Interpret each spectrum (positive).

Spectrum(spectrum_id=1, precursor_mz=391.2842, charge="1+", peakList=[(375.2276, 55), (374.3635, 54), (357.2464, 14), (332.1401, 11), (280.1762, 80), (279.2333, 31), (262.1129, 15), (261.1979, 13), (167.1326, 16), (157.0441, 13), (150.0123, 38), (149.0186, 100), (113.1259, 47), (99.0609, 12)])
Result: Ion formula probably C24H39O4+. Much of the strong signal is not assigned to this ion. Elutes at 14.4 min.

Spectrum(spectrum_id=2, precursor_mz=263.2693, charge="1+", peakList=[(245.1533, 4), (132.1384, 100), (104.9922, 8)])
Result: Ion formula probably C14H35N2O2+. Elutes at 14.5 min.
Peak formulas, by exact mass: 132.1384 C7H18NO+

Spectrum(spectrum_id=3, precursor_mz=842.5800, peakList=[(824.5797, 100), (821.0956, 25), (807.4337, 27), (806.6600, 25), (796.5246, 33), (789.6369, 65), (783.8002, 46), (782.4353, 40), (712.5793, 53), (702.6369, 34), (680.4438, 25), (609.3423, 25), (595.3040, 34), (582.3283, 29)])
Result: Ion formula probably C50H76N5O6+. Another ion of the same compound would help confirm this. Elutes at 14.5 min.

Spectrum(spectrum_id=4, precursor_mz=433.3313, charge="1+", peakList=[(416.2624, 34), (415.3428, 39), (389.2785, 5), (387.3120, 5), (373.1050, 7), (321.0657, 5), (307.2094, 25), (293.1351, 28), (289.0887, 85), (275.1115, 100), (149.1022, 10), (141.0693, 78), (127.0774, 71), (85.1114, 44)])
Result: Ion formula probably C27H45O4+. This scan alone may not settle the call. Much of the strong signal is not assigned to this ion. Elutes at 14.6 min.

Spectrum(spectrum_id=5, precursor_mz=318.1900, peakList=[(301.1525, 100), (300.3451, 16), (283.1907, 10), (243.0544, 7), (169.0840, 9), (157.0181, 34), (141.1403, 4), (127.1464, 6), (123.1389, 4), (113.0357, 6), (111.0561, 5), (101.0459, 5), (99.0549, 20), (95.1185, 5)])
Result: Composition C15H28NO6+; not identified further. This scan alone may not settle the call. Elutes at 14.7 min.

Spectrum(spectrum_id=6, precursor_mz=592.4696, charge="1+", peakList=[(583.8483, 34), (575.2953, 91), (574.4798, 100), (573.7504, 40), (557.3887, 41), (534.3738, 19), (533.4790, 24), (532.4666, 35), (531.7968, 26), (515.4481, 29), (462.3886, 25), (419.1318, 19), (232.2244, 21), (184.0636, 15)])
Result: Composition C32H67NO6P+; not identified further. This scan alone may not settle the call. Elutes at 14.7 min.

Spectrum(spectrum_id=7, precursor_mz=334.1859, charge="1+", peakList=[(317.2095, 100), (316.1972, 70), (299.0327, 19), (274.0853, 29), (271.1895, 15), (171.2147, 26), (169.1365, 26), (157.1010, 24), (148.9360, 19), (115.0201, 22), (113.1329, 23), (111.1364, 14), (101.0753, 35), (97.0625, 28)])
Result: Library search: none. No formula scored well. Fragments with one fitting formula: 113.1329 C8H17+. Elutes at 14.8 min.

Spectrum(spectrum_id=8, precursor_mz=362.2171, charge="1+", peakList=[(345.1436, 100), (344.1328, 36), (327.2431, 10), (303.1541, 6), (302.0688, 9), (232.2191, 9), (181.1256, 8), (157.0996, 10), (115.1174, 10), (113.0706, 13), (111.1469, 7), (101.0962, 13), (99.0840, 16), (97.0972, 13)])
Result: Composition C17H32NO7+; not identified further. This scan alone may not settle the call. Elutes at 14.9 min.

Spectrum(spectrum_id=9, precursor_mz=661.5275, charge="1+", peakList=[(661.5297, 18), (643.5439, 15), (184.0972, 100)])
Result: Ion formula probably C36H74N2O6P+. Elutes at 14.9 min.
Peak formulas, by exact mass: 184.0972 C9H14NO3+ | 661.5297 C36H74N2O6P+ precursor

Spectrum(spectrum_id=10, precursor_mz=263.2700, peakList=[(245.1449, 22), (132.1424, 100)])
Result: Ion formula probably C14H35N2O2+. This scan alone may not settle the call. Much of the strong signal is not assigned to this ion. Elutes at 14.9 min.

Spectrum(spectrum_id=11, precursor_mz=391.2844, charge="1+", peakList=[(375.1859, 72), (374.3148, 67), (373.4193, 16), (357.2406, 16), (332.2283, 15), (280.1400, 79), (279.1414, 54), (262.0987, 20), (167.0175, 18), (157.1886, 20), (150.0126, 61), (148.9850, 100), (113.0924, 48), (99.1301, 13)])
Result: Ion formula probably C24H39O4+. This scan alone may not settle the call. Much of the strong signal is not assigned to this ion. Elutes at 15.0 min.

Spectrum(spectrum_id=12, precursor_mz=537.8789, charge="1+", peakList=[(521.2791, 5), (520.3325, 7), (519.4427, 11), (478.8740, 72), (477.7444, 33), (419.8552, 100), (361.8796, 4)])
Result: Likely inorganic or metal-containing ion. This scan alone may not settle the call. Elutes at 15.0 min.

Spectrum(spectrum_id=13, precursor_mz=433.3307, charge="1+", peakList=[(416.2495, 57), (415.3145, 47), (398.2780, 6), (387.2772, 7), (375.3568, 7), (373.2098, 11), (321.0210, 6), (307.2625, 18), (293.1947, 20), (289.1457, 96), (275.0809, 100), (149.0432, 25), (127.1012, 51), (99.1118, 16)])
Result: Ion formula probably C27H45O4+. Much of the strong signal is not assigned to this ion. Elutes at 15.2 min.

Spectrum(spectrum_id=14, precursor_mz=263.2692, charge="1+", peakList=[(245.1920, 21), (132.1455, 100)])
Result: Ion formula probably C14H35N2O2+. This scan alone may not settle the call. Much of the strong signal is not assigned to this ion. Elutes at 15.3 min.

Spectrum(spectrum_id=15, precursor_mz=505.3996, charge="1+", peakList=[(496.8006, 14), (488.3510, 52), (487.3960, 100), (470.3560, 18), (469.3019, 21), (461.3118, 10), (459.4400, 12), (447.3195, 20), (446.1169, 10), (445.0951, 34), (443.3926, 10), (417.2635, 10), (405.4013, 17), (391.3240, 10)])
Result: Ion formula probably C30H53N2O4+. Elutes at 15.4 min.

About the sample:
Mass spectrometer: LTQ Velos ETD
Method: LC-MS/MS lipidomics, positive mode
Run type: pooled QC
Project: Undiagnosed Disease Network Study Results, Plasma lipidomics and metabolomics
